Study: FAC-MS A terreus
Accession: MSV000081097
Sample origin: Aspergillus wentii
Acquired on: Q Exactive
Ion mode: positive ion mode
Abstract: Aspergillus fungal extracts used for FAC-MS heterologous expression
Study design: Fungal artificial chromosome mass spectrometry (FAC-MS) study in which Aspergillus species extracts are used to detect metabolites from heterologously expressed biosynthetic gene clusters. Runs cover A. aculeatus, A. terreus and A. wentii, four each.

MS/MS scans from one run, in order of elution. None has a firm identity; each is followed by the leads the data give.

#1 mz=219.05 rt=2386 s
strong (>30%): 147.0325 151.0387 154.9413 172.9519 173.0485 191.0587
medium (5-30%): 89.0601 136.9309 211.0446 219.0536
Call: Low-mass fragments fit 89.0601 C4H9O2+. Possible markers: 89.0601 (polyethylene glycol unit). No confident formula. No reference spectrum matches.

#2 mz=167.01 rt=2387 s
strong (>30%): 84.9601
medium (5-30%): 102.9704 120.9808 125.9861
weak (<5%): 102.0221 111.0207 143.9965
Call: Reads as calcium adduct ion (CaC3H8N2O2Na+). (p = 0.86)

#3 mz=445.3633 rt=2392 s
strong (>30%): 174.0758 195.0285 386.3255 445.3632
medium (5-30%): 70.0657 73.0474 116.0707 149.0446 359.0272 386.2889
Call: Low-mass fragments fit 174.0758 C7H12NO4+, 149.0446 C5H9O5+, 116.0707 C5H10NO2+. No confident formula. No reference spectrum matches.
